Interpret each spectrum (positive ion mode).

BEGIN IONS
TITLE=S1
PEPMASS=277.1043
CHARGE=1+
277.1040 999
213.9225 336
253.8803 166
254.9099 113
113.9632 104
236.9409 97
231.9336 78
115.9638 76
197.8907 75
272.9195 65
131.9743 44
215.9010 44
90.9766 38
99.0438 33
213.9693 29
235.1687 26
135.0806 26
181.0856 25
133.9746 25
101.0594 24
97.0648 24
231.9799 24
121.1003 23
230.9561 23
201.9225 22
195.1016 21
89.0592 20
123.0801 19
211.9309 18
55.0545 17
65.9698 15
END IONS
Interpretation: Ion formula probably C13H18NaO5+. This scan alone may not settle the call. Observed at 1.8 min.

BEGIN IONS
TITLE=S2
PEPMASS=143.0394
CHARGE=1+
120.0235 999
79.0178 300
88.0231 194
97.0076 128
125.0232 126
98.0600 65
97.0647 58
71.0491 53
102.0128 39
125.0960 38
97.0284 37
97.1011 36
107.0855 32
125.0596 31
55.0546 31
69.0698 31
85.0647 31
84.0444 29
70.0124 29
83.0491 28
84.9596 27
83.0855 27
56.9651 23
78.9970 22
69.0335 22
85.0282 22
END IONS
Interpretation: By mass alone: 98.0600 C5H8NO+, 97.0647 C6H9O+, 71.0491 C4H7O+. Observed at 1.8 min.

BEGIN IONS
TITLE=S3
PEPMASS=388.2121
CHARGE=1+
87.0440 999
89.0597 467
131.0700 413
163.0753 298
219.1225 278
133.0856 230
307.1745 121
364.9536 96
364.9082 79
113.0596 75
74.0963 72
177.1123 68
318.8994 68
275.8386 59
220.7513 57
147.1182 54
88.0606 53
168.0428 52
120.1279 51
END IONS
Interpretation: Ion formula probably C22H30NO5+. This scan alone may not settle the call. (p = 0.77). Observed at 1.8 min.
Peak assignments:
  m/z 74.0963 C4H12N+
  m/z 87.0440 C4H7O2+
  m/z 113.0596 C6H9O2+
  m/z 131.0700 C6H11O3+
  m/z 163.0753 C10H11O2+
  m/z 219.1225 C10H19O5+

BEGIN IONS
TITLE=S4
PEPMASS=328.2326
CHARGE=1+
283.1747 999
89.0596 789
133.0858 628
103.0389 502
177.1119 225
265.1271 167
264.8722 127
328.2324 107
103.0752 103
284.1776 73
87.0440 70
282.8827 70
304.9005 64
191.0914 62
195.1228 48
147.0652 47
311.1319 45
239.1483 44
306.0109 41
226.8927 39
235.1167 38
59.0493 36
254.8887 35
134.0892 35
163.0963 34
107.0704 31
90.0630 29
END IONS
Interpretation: [M+NH4]+ of C14H30O7; best candidate, uncertain: CCOCCOCCOCCOCCOCCOCCO. Class: Organooxygen compounds. (p = 0.59). Observed at 1.8 min.
Possible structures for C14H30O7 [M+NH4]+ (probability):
  CCOCCOCCOCCOCCOCCOCCO 0.59
  something else 0.41
Peak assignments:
  m/z 87.0440 C4H7O2+
  m/z 89.0596 C4H9O2+
  m/z 103.0389 C4H7O3+
  m/z 103.0752 C5H11O2+
  m/z 133.0858 C6H13O3+
  m/z 147.0652 C6H11O4+
  m/z 177.1119 C8H17O4+
  m/z 195.1228 C8H19O5+
  m/z 239.1483 C10H23O6+
  m/z 283.1747 C12H27O7+
  m/z 328.2324 C14H34NO7+ precursor

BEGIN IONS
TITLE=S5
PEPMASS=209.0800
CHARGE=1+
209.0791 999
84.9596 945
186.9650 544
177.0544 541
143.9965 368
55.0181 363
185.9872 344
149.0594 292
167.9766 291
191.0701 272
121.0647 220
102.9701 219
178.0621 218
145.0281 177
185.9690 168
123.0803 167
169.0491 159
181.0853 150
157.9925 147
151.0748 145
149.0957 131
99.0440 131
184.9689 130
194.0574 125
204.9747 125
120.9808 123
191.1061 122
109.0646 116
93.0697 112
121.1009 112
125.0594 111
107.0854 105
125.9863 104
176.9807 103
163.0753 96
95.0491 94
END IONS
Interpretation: Losses from the precursor: H2O to 191.0701, CH4O to 177.0544, C2H4O2 to 149.0594, C3H2O3 to 123.0803. By mass alone: 149.0957 C10H13O+, 125.0594 C7H9O2+, 123.0803 C8H11O+, 121.1009 C9H13+, 121.0647 C8H9O+, 109.0646 C7H9O+, 107.0854 C8H11+, 99.0440 C5H7O2+, 95.0491 C6H7O+, 93.0697 C7H9+, 55.0181 C3H3O+. Observed at 1.8 min.

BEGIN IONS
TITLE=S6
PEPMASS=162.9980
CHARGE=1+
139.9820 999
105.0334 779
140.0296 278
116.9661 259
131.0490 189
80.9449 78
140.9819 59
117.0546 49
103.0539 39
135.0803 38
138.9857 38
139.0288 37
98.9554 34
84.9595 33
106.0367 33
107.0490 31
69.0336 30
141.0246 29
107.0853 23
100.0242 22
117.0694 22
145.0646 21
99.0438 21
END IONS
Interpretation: Likely inorganic or metal-containing ion. This scan alone may not settle the call. (p = 0.78). Observed at 1.8 min.

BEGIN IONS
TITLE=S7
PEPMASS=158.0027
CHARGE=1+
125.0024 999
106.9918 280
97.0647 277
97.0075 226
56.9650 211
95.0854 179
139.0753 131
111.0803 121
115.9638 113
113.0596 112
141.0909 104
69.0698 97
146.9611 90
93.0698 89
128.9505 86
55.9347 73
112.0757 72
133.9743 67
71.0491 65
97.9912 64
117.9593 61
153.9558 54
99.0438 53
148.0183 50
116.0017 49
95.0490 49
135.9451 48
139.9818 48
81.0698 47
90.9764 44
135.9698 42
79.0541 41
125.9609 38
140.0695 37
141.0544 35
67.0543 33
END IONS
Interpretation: Unknown. Observed at 1.8 min.

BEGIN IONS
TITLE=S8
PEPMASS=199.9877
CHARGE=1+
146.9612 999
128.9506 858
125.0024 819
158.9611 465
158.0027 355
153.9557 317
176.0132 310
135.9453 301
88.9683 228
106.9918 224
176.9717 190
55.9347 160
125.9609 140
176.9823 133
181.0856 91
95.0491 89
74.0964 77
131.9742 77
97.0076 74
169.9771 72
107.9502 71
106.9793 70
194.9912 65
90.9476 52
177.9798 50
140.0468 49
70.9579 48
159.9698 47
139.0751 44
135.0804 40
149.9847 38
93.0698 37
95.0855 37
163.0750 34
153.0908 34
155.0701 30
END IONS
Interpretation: Probably not a sample metabolite as such: iron adduct ion, FeC5H8N2O3+. (p = 0.95). Observed at 1.8 min.

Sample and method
Source given for the study: built environment
MS platform: Q Exactive
Extract: 50% ethanol
Setting: research building
Material: linoleum surface swab
Surface location: floor_stockroom
Method: C18 positive ESI Q Exactive Plus
Study: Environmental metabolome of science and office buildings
